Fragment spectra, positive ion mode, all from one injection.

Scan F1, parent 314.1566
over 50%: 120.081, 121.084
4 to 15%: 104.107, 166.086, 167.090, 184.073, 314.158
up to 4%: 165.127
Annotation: Fragments with one fitting formula: 120.081 C8H10N+. Commonly read as 120.081 (phenylalanine immonium), though other structures fit. Eluted at 10.0 min.

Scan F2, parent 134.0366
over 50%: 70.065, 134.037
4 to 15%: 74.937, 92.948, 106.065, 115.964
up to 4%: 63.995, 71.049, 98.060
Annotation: Fragments with one fitting formula: 70.065 C4H8N+. Commonly read as 70.065 (proline immonium), though other structures fit. Eluted at 10.8 min.

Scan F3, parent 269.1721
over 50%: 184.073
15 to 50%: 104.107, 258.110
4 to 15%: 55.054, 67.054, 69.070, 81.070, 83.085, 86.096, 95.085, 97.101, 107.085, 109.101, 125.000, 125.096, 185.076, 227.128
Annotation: Fragments with one fitting formula: 104.107 C5H14NO+, 97.101 C7H13+, 86.096 C5H12N+, 83.085 C6H11+, 69.070 C5H9+, 67.054 C5H7+, 55.054 C4H7+. Commonly read as 104.107 (choline), though other structures fit. Eluted at 11.6 min.

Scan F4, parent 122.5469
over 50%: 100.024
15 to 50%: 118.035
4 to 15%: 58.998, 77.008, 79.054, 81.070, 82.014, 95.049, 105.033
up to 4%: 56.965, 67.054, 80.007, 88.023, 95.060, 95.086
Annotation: No annotation. Eluted at 9.6 min.

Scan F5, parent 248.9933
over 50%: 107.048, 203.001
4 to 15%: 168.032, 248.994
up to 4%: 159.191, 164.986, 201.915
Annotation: Formula candidates: C7H7Cl2N4O2+ (86% of fragment height). The first would be C7H6Cl2N4O2 as [M+H]+. Eluted at 11.6 min.

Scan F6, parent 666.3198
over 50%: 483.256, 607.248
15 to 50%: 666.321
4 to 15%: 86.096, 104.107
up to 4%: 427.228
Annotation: Losses from the precursor: C3H9N to 607.248. Fragments with one fitting formula: 86.096 C5H12N+. Eluted at 9.7 min.

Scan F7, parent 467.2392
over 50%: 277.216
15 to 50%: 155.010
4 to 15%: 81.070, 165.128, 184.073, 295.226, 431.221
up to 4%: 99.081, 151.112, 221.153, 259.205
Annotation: Tentative composition C26H36NaO6+. This ion alone may not settle the call. Eluted at 12.6 min.
Assigned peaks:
m/z 81.070 C6H9+
m/z 165.128 C11H17O+
m/z 277.216 C18H29O2+
m/z 295.226 C18H31O3+

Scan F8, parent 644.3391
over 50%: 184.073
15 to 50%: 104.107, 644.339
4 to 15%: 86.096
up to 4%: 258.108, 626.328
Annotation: Fragments with one fitting formula: 104.107 C5H14NO+. Commonly read as 104.107 (choline), though other structures fit. Formula candidates: C33H51NNaO10+ (91% of fragment height). Eluted at 9.6 min.

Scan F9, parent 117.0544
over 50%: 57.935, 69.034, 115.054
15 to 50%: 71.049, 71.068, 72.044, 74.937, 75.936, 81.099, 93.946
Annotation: Likely formula C5H8O3 ([M+H]+, ion C5H9O3+). Eluted at 10.5 min.

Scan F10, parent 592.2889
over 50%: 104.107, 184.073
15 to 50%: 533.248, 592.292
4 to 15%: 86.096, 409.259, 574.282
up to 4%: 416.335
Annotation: Fragments with one fitting formula: 104.107 C5H14NO+, 86.096 C5H12N+. Commonly read as 104.107 (choline), though other structures fit. Formula candidates: C29H47NNaO8S+ (80% of fragment height). Eluted at 12.6 min.

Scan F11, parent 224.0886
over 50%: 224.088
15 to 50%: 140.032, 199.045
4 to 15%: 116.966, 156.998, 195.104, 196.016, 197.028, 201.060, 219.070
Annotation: Tentative composition C9H15NNaO4+. Eluted at 9.1 min.

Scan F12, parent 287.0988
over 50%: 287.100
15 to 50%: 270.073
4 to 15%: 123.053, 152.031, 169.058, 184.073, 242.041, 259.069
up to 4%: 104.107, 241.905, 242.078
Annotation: Losses from the precursor: NH3 to 270.073, C2H4 to 259.069, CH3NO to 242.078, C2H7N to 242.041. Formula candidates: C13H16N2NaO4+ (94% of fragment height). The first would be C13H16N2O4 as [M+Na]+. If C13H16N2NaO4+: peaks explained: 270.073 C13H13NNaO4+, 259.069 C11H12N2NaO4+, 242.078 C12H13NNaO3+, 242.041 C11H9NNaO4+, 184.073 C10H11NNaO+, 169.058 C5H10N2NaO3+, 152.031 C5H7NNaO3+, 123.053 C4H8N2NaO+. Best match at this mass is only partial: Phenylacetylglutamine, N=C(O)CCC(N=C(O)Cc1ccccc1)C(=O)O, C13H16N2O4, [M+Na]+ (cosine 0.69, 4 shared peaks). Eluted at 9.3 min.

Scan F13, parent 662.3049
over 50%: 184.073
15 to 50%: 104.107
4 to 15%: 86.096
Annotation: Fragments with one fitting formula: 104.107 C5H14NO+. Commonly read as 104.107 (choline), though other structures fit. Formula candidates: C32H50NNaO10P+ (100% of fragment height). Eluted at 12.0 min.

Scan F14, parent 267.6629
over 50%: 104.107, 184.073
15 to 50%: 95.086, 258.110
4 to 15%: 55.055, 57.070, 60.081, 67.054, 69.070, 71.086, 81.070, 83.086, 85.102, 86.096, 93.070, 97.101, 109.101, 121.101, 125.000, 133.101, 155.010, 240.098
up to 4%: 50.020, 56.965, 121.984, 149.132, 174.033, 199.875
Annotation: Fragments with one fitting formula: 67.054 C5H7+, 57.070 C4H9+, 55.055 C4H7+. Eluted at 12.4 min.

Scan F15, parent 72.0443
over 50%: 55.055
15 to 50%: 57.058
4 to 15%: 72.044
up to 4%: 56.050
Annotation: Tentative composition C3H6NO+. Eluted at 9.7 min.

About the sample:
Source: Homo sapiens
Method: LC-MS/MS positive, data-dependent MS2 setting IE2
Material: serum (reference material SRM 971)
Data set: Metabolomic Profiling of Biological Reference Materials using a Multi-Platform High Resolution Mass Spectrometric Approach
Tags: Metabolomics, Biofluid
